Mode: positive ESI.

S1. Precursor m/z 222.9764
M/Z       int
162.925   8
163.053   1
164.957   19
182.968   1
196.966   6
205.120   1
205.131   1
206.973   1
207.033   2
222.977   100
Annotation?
Likely inorganic or metal-containing ion. Eluted at 80.9 min.

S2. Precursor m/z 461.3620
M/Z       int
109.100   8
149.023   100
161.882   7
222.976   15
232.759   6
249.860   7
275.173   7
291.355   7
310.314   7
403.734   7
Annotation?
Likely formula C29H48O4 ([M+H]+, ion C29H49O4+). Class: Benzene and substituted derivatives. This scan alone may not settle the call. Eluted at 80.6 min.
Possible structures for C29H48O4 [M+H]+ (probability): 1-O-decyl 2-O-undecyl benzene-1,2-dicarboxylate, CCCCCCCCCCCOC(=O)c1ccccc1C(=O)OCCCCCCCCCC, p=0.12 | 2-henicosoxycarbonylbenzoic acid, CCCCCCCCCCCCCCCCCCCCCOC(=O)c1ccccc1C(=O)O, p=0.04 | 1-O-octyl 2-O-tridecyl benzene-1,2-dicarboxylate, CCCCCCCCCCCCCOC(=O)c1ccccc1C(=O)OCCCCCCCC, p=0.03 | none of these, p=0.81
Peak formulas, by exact mass: 149.023 C8H5O3+ | 109.100 C8H13+

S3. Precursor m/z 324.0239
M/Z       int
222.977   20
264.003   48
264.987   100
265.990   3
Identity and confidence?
Precursor loses C2H4O2 to 264.003. Ranked ion formulas (unconfirmed): C8H16KNO8P+ (88% of fragment height). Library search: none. Eluted at 80.8 min.

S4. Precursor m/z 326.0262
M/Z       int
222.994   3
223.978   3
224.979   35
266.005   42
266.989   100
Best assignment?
Precursor loses C2H4O2 to 266.005. Ranked ion formulas (unconfirmed): C12H12N3O4S2+ (96% of fragment height); C14H7F3NO5+ (90% of fragment height). If right, neutral C12H11N3O4S2, [M+H]+. Assuming C12H12N3O4S2+: peaks explained: 266.989 C10H7N2O3S2+, 266.005 C10H8N3O2S2+, 224.979 C8H5N2O2S2+. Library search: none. Eluted at 80.5 min.

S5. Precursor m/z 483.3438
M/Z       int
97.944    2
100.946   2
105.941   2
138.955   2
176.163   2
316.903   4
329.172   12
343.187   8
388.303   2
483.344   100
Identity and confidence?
Tentative composition C29H48NaO4+. Another ion of the same compound would help confirm this. Eluted at 80.6 min.
Peak formulas, by exact mass: 483.344 C29H48NaO4+ precursor | 343.187 C19H28NaO4+ | 329.172 C18H26NaO4+

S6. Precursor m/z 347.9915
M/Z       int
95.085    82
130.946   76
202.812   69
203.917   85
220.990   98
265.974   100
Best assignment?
Likely inorganic or metal-containing ion. Eluted at 80.7 min.

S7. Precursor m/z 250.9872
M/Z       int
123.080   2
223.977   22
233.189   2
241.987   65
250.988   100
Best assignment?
Likely inorganic or metal-containing ion. Eluted at 80.8 min.

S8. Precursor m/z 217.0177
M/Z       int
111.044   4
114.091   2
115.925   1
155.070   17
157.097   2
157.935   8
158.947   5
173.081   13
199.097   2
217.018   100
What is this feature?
Fragments with one fitting formula: 111.044 C6H7O2+. Formula: undetermined. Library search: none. Eluted at 80.3 min.

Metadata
Source: Homo sapiens
Acquired on: LTQ Orbitrap Velos
Treatment: MERS-CoV delta4b mutant infection
Time: 7 hours
Method: lipidomics, positive mode
Material: Calu-3 2B4 cells
Dataset: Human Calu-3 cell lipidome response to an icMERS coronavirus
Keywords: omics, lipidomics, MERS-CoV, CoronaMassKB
